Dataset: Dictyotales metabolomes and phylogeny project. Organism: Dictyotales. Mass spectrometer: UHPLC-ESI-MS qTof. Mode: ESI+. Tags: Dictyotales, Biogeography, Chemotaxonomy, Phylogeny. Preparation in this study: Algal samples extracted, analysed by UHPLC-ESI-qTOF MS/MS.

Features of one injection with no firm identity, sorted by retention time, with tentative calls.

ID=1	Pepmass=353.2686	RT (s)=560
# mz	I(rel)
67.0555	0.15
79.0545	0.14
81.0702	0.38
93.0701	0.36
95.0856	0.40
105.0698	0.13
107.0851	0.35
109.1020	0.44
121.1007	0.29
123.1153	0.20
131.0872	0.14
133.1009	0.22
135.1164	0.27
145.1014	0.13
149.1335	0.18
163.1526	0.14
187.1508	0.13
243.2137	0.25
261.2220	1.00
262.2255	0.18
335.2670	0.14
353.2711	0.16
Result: A weak lead: MG 18:3, C21H36O4, [M+H]+. Estimated probability 0.56.
Assigned peaks: 353.2711 C21H37O4+ precursor; 261.2220 C18H29O+; 149.1335 C11H17+; 145.1014 C11H13+; 135.1164 C10H15+; 133.1009 C10H13+; 121.1007 C9H13+; 109.1020 C8H13+; 107.0851 C8H11+; 105.0698 C8H9+; 95.0856 C7H11+; 93.0701 C7H9+; 81.0702 C6H9+; 79.0545 C6H7+

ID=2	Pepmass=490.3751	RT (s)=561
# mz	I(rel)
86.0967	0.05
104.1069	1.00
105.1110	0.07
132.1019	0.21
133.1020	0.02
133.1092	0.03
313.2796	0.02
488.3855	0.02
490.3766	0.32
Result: Likely LDGCC 16:0, CCCCCCCCCCCCCCCC(=O)OCC(O)COC(OCC[N+](C)(C)C)C(=O)[O-] or a close isomer (C26H51NO7, [M+H]+). Estimated probability 0.81.
Structure candidates for C26H51NO7 [M+H]+, most likely first: LDGCC 16:0, CCCCCCCCCCCCCCCC(=O)OCC(O)COC(OCC[N+](C)(C)C)C(=O)[O-] 81%; something else 19%
Assigned peaks: 490.3766 C26H52NO7+ precursor; 132.1019 C6H14NO2+; 104.1069 C5H14NO+; 86.0967 C5H12N+

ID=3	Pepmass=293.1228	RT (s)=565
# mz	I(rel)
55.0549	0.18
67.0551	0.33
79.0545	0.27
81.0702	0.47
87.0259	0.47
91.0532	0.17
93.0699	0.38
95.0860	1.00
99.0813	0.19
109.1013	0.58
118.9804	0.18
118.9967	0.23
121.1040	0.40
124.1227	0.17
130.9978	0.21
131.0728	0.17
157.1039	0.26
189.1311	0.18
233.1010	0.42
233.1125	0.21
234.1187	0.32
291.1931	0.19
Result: Ion formula probably C12H21O8+.

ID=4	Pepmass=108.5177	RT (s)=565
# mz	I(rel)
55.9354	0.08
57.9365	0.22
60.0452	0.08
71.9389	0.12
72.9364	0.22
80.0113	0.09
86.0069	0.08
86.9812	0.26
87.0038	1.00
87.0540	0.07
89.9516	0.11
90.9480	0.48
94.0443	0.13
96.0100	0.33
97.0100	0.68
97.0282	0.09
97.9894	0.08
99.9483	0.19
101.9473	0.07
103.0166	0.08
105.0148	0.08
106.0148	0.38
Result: No confident formula. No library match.

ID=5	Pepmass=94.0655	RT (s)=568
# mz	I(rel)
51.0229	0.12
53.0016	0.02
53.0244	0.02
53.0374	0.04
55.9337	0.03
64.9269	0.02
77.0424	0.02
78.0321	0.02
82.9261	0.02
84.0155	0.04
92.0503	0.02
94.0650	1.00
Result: Ion formula probably C6H8N+.

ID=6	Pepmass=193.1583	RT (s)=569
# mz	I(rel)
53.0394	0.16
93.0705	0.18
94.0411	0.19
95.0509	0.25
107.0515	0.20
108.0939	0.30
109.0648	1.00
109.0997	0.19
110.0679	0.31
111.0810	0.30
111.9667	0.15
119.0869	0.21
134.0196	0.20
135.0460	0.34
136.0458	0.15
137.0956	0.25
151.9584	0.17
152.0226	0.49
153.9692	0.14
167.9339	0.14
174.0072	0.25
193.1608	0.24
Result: Ion formula C13H21O+; adduct and structure open. Some main peaks are unassigned, so the spectrum may be mixed.

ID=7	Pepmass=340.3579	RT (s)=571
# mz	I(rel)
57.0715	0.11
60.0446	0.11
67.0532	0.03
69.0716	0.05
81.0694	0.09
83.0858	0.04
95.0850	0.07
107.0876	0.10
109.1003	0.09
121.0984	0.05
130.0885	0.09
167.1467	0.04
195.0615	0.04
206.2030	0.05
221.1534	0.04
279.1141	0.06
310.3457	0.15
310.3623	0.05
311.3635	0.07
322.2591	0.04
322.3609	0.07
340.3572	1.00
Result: Fragments with one fitting formula: 95.0850 C7H11+, 83.0858 C6H11+, 81.0694 C6H9+, 60.0446 C2H6NO+. No confident formula. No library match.

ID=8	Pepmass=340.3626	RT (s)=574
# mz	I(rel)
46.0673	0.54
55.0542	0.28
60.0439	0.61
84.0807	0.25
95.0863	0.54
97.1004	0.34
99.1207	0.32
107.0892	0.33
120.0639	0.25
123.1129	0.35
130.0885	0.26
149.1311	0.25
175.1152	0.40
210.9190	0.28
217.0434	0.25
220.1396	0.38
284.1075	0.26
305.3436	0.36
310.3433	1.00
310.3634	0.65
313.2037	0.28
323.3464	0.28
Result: Fragments with one fitting formula: 97.1004 C7H13+, 95.0863 C7H11+, 84.0807 C5H10N+, 60.0439 C2H6NO+, 55.0542 C4H7+. No confident formula. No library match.

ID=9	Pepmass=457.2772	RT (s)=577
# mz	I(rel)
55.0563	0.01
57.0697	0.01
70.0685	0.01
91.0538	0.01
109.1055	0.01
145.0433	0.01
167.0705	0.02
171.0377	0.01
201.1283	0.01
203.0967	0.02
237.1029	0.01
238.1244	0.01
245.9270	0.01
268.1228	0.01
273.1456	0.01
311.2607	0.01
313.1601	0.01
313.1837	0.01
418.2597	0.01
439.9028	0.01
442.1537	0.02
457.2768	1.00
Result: Ion formula C22H42NaO8+; adduct and structure open. This ion alone may not settle the call.

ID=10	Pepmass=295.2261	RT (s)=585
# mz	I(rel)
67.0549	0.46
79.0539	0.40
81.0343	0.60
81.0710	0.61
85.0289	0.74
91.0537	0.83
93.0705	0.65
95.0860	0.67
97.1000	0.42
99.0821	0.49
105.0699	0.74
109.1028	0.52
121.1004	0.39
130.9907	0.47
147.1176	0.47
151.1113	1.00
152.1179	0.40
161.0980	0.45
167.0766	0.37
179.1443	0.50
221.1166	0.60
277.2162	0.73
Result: A weak lead: FA 18:3;O, C18H30O3, [M+H]+.

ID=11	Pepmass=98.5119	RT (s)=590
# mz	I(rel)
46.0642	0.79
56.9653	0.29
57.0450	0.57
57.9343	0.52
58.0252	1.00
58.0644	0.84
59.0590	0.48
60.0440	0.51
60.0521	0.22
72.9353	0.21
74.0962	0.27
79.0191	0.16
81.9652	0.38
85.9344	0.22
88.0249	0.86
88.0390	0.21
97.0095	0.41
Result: No confident formula. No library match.

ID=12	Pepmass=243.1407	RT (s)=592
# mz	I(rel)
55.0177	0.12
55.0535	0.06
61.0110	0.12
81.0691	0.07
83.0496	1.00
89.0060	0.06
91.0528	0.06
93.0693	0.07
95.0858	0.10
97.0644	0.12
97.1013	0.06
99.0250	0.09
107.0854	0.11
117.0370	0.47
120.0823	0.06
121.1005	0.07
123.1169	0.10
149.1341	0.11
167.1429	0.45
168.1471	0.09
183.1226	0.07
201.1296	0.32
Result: [M+H]+ of C13H22O2S; a weak lead is S-(3-oxoundec-4-enyl) ethanethioate, CCCCCCC=CC(=O)CCSC(C)=O or something close to it. Estimated probability 0.50.
Structure candidates for C13H22O2S [M+H]+, most likely first: S-(3-oxoundec-4-enyl) ethanethioate, CCCCCCC=CC(=O)CCSC(C)=O 35%; something else 65%
Assigned peaks: 167.1429 C11H19O+; 123.1169 C9H15+; 121.1005 C9H13+; 117.0370 C5H9OS+; 107.0854 C8H11+; 97.1013 C7H13+; 97.0644 C6H9O+; 95.0858 C7H11+; 93.0693 C7H9+; 89.0060 C3H5OS+; 83.0496 C5H7O+; 81.0691 C6H9+; 61.0110 C2H5S+; 55.0535 C4H7+; 55.0177 C3H3O+

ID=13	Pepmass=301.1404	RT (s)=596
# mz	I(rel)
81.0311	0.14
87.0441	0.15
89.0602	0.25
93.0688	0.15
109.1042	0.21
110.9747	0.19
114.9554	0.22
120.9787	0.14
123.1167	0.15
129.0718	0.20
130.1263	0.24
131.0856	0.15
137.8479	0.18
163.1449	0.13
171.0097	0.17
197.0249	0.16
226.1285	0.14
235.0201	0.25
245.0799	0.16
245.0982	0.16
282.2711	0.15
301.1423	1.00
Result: Ion formula probably C16H22NaO4+. Some main peaks are unassigned, so the spectrum may be mixed.

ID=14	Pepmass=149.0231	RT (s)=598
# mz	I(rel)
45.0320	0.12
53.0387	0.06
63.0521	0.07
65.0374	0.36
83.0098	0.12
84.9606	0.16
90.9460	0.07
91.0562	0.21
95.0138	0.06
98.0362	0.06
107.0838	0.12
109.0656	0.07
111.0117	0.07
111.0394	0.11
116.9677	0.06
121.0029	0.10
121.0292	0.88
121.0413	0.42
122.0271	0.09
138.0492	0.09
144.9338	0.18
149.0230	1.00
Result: Ion formula C8H5O3+; adduct and structure open.

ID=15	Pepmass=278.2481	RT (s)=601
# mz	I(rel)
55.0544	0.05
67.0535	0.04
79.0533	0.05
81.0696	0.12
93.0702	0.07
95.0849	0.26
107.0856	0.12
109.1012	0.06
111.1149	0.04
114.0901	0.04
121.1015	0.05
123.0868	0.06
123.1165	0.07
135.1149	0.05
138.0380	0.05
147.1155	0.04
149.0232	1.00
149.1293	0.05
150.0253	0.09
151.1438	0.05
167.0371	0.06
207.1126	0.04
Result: Ion formula C18H32NO+; adduct and structure open. A better scan would help confirm this. Some main peaks are unassigned, so the spectrum may be mixed.

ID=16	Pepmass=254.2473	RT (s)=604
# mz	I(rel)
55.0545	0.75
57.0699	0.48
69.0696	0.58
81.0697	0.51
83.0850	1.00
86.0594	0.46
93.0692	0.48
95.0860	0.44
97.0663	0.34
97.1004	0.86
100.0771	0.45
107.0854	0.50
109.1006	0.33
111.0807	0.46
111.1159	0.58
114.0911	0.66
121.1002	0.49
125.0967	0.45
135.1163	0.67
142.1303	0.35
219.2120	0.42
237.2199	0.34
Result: Ion C16H32NO+, likely [M+H]+ of C16H31NO; structure open. Class: Fatty Acyls. Estimated probability 0.73.
Assigned peaks: 219.2120 C16H27+; 135.1163 C10H15+; 125.0967 C8H13O+; 114.0911 C6H12NO+; 111.1159 C8H15+; 111.0807 C7H11O+; 109.1006 C8H13+; 107.0854 C8H11+; 97.1004 C7H13+; 95.0860 C7H11+; 93.0692 C7H9+; 86.0594 C4H8NO+; 83.0850 C6H11+; 81.0697 C6H9+; 69.0696 C5H9+; 57.0699 C4H9+; 55.0545 C4H7+

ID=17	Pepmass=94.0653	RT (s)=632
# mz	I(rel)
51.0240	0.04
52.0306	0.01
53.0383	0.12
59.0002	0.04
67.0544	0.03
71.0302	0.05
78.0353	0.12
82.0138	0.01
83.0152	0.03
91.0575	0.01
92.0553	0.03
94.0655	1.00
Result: Ion formula C6H8N+; adduct and structure open.

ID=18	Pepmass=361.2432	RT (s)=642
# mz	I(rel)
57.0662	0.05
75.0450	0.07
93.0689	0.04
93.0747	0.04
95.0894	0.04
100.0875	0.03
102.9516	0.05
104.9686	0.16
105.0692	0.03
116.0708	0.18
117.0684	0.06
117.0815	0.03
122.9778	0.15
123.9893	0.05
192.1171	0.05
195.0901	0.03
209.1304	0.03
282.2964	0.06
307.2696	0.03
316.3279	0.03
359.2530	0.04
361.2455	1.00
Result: Fragments with one fitting formula: 116.0708 C5H10NO2+, 105.0692 C8H9+, 75.0450 C3H7O2+. No confident formula. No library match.

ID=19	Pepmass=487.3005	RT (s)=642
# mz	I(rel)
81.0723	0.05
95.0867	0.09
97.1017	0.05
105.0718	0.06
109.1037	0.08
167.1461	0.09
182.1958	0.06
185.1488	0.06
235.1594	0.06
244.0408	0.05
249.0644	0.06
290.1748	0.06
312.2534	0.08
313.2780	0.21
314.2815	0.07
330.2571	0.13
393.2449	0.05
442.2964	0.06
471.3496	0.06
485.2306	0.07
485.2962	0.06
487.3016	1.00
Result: Fragments with one fitting formula: 97.1017 C7H13+. No confident formula. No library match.

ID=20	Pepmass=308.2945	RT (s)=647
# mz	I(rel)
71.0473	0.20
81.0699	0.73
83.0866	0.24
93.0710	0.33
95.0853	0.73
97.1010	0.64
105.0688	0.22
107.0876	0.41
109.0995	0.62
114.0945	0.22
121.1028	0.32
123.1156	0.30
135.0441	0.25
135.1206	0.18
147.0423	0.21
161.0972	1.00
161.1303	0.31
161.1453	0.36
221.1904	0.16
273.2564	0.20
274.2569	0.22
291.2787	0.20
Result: Ion formula C20H38NO+; adduct and structure open. Some main peaks are unassigned, so the spectrum may be mixed.

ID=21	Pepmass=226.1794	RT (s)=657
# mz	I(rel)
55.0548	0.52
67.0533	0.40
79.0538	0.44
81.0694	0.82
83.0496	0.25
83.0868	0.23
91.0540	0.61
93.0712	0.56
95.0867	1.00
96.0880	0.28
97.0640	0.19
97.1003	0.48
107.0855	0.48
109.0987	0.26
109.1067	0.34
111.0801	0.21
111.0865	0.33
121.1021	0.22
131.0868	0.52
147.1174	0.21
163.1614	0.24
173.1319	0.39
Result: Ion formula C13H24NO2+; adduct and structure open. A better scan would help confirm this. Estimated probability 0.98.
Assigned peaks: 173.1319 C13H17+; 147.1174 C11H15+; 121.1021 C9H13+; 111.0801 C7H11O+; 107.0855 C8H11+; 97.1003 C7H13+; 97.0640 C6H9O+; 91.0540 C7H7+; 83.0496 C5H7O+; 81.0694 C6H9+; 79.0538 C6H7+; 67.0533 C5H7+; 55.0548 C4H7+

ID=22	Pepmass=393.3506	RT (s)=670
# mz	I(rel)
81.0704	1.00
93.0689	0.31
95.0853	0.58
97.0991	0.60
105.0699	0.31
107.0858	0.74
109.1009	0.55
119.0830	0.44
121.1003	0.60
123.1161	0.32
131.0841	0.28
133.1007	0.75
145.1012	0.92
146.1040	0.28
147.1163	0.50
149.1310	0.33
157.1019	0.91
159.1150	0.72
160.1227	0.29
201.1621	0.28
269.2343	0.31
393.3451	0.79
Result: Ion formula probably C29H45+.
